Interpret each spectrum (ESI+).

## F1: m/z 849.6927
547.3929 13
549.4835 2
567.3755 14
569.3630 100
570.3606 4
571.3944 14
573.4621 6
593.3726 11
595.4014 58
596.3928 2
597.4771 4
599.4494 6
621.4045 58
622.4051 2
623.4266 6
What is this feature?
Ion formula C53H94NaO6+; adduct and structure open. This scan alone may not settle the call. It comes off at 1602 s.

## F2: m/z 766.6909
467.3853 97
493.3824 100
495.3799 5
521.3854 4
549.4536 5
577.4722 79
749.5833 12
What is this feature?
Tentative composition C47H92NO6+. This scan alone may not settle the call. Much of the strong signal is not assigned to this ion. It comes off at 1592 s.

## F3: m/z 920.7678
293.2009 2
311.2314 4
573.5095 17 C34H69O6+
575.4919 100 C36H65NO4+•
599.4994 6
601.4941 4
621.5389 6
623.5117 8
647.4991 10
649.5114 8
885.7283 3
903.7213 34
What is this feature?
Tentative composition C59H102NO6+. Class: Glycerolipids. Confidence 0.86. It comes off at 1608 s.

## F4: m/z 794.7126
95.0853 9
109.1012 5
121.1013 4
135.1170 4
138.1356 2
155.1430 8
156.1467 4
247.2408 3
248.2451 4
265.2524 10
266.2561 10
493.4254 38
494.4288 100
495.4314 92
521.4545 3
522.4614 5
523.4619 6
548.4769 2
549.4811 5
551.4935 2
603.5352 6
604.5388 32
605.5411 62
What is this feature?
Tentative composition C49H94NO6+. What was isolated is the M+2 isotope of that ion. It comes off at 1592 s.

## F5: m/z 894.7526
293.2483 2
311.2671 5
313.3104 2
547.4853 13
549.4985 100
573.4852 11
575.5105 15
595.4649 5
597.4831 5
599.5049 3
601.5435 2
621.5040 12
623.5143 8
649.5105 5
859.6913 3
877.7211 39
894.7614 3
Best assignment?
Ion formula C57H100NO6+; adduct and structure open. It comes off at 1606 s.

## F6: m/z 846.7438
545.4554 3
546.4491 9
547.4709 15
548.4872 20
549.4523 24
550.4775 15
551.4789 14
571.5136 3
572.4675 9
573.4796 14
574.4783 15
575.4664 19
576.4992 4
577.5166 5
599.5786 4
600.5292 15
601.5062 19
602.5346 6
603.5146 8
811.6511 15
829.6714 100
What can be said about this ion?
Tentative composition C53H98NO6+. What was isolated is the M+2 isotope of that ion. It comes off at 1606 s.

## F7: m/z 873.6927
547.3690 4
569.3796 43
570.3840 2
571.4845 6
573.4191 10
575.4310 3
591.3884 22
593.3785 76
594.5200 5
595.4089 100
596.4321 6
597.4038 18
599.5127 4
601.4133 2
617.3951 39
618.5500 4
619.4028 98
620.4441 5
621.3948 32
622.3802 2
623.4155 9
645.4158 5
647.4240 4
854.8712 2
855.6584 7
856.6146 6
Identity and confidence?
Tentative composition C55H94NaO6+. This scan alone may not settle the call. It comes off at 1586 s.

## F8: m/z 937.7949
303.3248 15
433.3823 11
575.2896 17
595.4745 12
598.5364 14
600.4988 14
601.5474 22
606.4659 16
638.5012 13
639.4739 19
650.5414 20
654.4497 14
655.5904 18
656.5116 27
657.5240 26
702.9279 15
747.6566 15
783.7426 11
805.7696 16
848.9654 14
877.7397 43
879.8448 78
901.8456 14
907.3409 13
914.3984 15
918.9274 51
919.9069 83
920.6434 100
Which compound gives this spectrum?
Tentative composition C59H105N2O6+. This ion alone may not settle the call. It comes off at 1609 s.

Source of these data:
Organism: Homo sapiens
Mass spectrometer: LTQ Velos ETD
This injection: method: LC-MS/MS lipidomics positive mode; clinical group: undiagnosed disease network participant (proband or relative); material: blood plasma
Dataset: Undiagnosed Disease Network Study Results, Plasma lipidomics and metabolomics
